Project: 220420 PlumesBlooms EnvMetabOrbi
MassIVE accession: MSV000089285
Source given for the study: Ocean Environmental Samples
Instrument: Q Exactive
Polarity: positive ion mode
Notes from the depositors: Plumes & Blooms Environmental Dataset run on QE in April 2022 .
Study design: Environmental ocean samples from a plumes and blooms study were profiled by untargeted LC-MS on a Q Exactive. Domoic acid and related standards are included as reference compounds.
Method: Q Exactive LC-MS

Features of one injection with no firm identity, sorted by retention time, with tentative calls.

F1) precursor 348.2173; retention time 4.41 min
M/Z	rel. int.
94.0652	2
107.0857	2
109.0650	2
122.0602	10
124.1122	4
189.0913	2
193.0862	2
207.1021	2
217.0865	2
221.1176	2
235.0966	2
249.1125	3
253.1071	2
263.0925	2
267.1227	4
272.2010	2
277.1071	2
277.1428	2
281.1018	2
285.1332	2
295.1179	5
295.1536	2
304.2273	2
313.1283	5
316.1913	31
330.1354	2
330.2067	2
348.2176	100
Likely formula C20H29NO4 ([M+H]+, ion C20H30NO4+).
Peak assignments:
- 348.2176: C20H30NO4+ (precursor)
- 330.2067: C20H28NO3+ (loss of H2O)
- 316.1913: C19H26NO3+ (loss of CH4O)
- 304.2273: C19H30NO2+ (loss of CO2)
- 277.1428: C16H21O4+ (loss of C4H9N)
- 272.2010: C18H26NO+ (loss of C2H4O3)
- 249.1125: C14H17O4+ (loss of C6H13N)
- 235.0966: C13H15O4+
- 221.1176: C13H17O3+
- 217.0865: C13H13O3+
- 207.1021: C12H15O3+
- 193.0862: C11H13O3+
- 189.0913: C12H13O2+
- 124.1122: C8H14N+
- 122.0602: C7H8NO+
- 109.0650: C7H9O+
- 107.0857: C8H11+
- 94.0652: C6H8N+

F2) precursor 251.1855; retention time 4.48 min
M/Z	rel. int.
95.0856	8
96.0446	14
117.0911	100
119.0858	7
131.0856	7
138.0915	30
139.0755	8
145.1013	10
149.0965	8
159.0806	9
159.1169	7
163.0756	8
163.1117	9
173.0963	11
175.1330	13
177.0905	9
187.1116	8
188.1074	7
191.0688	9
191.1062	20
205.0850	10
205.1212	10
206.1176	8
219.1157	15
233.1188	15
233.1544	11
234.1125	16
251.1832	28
Ion formula C12H27O5+; adduct and structure open. This scan alone may not settle the call.

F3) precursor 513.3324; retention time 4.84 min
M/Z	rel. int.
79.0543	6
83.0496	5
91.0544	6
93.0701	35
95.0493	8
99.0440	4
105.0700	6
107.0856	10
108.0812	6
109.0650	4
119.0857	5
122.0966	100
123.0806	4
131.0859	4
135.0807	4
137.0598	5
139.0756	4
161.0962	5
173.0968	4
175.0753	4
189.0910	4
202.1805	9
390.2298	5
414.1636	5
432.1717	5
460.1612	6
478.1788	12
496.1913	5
Tentative composition C30H45N2O5+.
Peak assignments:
- 202.1805: C11H24NO2+
- 175.0753: C11H11O2+
- 173.0968: C12H13O+
- 161.0962: C11H13O+
- 139.0756: C8H11O2+
- 137.0598: C8H9O2+
- 135.0807: C9H11O+
- 131.0859: C10H11+
- 123.0806: C8H11O+
- 122.0966: C8H12N+
- 119.0857: C9H11+
- 109.0650: C7H9O+
- 108.0812: C7H10N+
- 107.0856: C8H11+
- 105.0700: C8H9+
- 99.0440: C5H7O2+
- 95.0493: C6H7O+
- 93.0701: C7H9+
- 91.0544: C7H7+
- 83.0496: C5H7O+
- 79.0543: C6H7+

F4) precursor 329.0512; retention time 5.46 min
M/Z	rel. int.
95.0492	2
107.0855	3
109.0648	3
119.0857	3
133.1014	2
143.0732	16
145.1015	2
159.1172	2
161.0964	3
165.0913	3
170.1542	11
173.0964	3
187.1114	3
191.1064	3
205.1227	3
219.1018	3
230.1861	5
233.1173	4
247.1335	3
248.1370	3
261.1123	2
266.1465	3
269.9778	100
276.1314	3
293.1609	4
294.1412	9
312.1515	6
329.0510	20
Precursor loses C3H9N to 269.9778. Ranked ion formulas (unconfirmed): C17H14ClN2OS+ (39% of fragment height). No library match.

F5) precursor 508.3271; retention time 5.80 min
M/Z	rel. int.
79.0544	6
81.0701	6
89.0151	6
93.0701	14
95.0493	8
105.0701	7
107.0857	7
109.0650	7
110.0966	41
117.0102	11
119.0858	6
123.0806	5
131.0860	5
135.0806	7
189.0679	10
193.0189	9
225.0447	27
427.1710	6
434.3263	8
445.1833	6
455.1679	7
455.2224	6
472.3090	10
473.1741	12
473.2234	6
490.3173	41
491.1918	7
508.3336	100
Precursor loses H2O to 490.3173, C2H2O3 to 434.3263. Fragments with one fitting formula: 135.0806 C9H11O+, 131.0860 C10H11+, 123.0806 C8H11O+, 119.0858 C9H11+, 110.0966 C7H12N+, 109.0650 C7H9O+, 107.0857 C8H11+, 105.0701 C8H9+, 95.0493 C6H7O+, 93.0701 C7H9+, 81.0701 C6H9+, 79.0544 C6H7+. No formula scored well. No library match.

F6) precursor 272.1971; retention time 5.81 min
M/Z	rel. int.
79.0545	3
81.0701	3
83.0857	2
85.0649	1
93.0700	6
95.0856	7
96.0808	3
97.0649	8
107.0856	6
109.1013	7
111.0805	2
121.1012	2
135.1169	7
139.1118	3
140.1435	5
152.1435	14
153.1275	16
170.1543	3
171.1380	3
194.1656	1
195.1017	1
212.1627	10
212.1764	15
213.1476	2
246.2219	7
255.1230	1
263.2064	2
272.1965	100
Tentative composition C13H26N3O3+. The call may need more than this one scan.
Peak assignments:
- 272.1965: C13H26N3O3+ (precursor)
- 212.1764: C11H22N3O+ (loss of C2H4O2)
- 194.1656: C11H20N3+ (loss of C2H6O3)
- 171.1380: C10H19O2+
- 170.1543: C10H20NO+
- 153.1275: C10H17O+
- 152.1435: C10H18N+
- 140.1435: C9H18N+
- 139.1118: C9H15O+
- 135.1169: C10H15+
- 121.1012: C9H13+
- 111.0805: C7H11O+
- 109.1013: C8H13+
- 107.0856: C8H11+
- 97.0649: C6H9O+
- 96.0808: C6H10N+
- 95.0856: C7H11+
- 93.0700: C7H9+
- 85.0649: C5H9O+
- 83.0857: C6H11+
- 81.0701: C6H9+
- 79.0545: C6H7+

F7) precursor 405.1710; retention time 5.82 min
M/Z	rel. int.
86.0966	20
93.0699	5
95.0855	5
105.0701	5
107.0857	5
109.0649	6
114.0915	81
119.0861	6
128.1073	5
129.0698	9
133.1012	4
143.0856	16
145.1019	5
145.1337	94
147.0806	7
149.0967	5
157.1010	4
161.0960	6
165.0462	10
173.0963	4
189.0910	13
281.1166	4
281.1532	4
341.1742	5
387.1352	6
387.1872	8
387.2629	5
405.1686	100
Fragments with one fitting formula: 161.0960 C11H13O+, 145.1337 C7H17N2O+, 143.0856 C11H11+, 129.0698 C10H9+, 128.1073 C7H14NO+, 119.0861 C9H11+, 114.0915 C6H12NO+, 109.0649 C7H9O+, 93.0699 C7H9+, 86.0966 C5H12N+. No formula scored well. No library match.

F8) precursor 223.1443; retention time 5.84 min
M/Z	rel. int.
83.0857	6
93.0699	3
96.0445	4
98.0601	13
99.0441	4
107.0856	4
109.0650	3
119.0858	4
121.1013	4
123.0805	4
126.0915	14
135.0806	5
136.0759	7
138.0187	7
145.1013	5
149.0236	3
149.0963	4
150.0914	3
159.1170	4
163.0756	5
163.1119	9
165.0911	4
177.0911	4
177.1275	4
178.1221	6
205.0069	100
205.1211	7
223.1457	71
Tentative composition C12H19N2O2+. The call may need more than this one scan. Some main peaks are unassigned, so the spectrum may be mixed.
